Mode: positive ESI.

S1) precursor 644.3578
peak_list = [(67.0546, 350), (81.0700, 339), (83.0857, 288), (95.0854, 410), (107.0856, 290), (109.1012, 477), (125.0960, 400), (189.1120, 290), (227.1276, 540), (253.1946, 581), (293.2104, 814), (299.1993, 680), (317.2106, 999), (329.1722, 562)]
Best ion formula, uncertain: C30H55NNaO12+. Another ion of the same compound would help confirm this. Confidence 0.70. RT = 301 s.
Fragment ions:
  253.1946 C19H25+
  227.1276 C12H19O4+
  189.1120 C9H17O4+
  125.0960 C8H13O+
  109.1012 C8H13+
  107.0856 C8H11+
  95.0854 C7H11+
  83.0857 C6H11+
  81.0700 C6H9+
  67.0546 C5H7+

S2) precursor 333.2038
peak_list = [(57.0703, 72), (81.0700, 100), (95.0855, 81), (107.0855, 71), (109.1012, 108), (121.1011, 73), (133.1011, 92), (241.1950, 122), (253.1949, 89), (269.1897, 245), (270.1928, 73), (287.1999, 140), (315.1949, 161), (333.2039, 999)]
Composition C18H30NaO4+; not identified further. Another ion of the same compound would help confirm this. Confidence 0.93. RT = 300 s.
Fragment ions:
  333.2039 C18H30NaO4+ precursor
  315.1949 C18H28NaO3+ (loss of H2O)
  241.1950 C18H25+ (loss of H5NaO4)
  133.1011 C10H13+
  121.1011 C9H13+
  109.1012 C8H13+
  107.0855 C8H11+
  95.0855 C7H11+
  81.0700 C6H9+
  57.0703 C4H9+

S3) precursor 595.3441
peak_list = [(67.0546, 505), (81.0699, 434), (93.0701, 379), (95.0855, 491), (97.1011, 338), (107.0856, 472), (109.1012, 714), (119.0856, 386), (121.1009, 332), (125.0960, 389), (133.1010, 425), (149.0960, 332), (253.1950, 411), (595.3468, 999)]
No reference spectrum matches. Ranked ion formulas (unconfirmed): C32H51O10+, score 0.11. By mass alone: 133.1010 C10H13+, 121.1009 C9H13+, 119.0856 C9H11+, 109.1012 C8H13+, 107.0856 C8H11+, 97.1011 C7H13+, 95.0855 C7H11+, 93.0701 C7H9+, 81.0699 C6H9+, 67.0546 C5H7+. RT = 301 s

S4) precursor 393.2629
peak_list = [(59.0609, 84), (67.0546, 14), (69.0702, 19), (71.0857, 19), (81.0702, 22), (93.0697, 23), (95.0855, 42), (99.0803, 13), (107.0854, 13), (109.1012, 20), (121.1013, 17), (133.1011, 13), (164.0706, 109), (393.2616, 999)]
Best ion formula, uncertain: C23H37O5+. A better scan would help confirm this. Confidence 0.76. RT = 299 s.
Fragment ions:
  393.2616 C23H37O5+ precursor
  133.1011 C10H13+
  121.1013 C9H13+
  109.1012 C8H13+
  107.0854 C8H11+
  99.0803 C6H11O+
  95.0855 C7H11+
  93.0697 C7H9+
  81.0702 C6H9+
  71.0857 C5H11+
  69.0702 C5H9+
  67.0546 C5H7+

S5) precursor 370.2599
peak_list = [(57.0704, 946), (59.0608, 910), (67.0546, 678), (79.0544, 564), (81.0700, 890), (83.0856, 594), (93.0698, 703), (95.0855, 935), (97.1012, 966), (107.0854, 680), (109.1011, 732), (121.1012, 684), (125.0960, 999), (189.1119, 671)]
Best ion formula, uncertain: C20H36NO5+. Another ion of the same compound would help confirm this. Confidence 0.77. RT = 300 s.
Fragment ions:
  189.1119 C9H17O4+ (loss of C11H19NO)
  125.0960 C8H13O+
  121.1012 C9H13+
  109.1011 C8H13+
  107.0854 C8H11+
  97.1012 C7H13+
  95.0855 C7H11+
  93.0698 C7H9+
  83.0856 C6H11+
  81.0700 C6H9+
  79.0544 C6H7+
  67.0546 C5H7+
  57.0704 C4H9+

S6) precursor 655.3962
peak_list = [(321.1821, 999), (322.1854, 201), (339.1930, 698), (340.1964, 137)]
Best ion formula, uncertain: C40H56NaO6+. Confidence 0.75. RT = 302 s.
Fragment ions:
  339.1930 C20H28NaO3+
  321.1821 C20H26NaO2+

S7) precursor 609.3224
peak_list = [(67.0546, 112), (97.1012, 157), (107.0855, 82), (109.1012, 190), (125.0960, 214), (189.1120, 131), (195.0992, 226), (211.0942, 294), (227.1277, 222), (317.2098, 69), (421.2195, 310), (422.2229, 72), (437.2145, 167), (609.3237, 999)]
Best ion formula, uncertain: C30H50NaO11+. RT = 301 s.
Fragment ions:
  609.3237 C30H50NaO11+ precursor
  227.1277 C12H19O4+
  211.0942 C9H16NaO4+
  195.0992 C9H16NaO3+
  189.1120 C9H17O4+
  125.0960 C8H13O+
  109.1012 C8H13+
  107.0855 C8H11+
  97.1012 C7H13+
  67.0546 C5H7+

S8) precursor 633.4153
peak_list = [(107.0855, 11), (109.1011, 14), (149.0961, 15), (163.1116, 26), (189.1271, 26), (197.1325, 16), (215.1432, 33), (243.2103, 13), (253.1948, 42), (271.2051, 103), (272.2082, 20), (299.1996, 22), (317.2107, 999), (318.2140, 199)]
Best ion formula, uncertain: C40H57O6+. Confidence 0.57. RT = 302 s.
Fragment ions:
  317.2107 C20H29O3+
  271.2051 C19H27O+
  253.1948 C19H25+

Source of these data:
Organism or sample type: Mus musculus
Mass spectrometer: Q Exactive
Preparation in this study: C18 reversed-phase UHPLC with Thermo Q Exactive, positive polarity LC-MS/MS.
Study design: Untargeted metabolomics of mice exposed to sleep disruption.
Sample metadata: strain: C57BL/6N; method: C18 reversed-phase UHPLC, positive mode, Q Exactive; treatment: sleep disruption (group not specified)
Data set: ONR MouseStudy
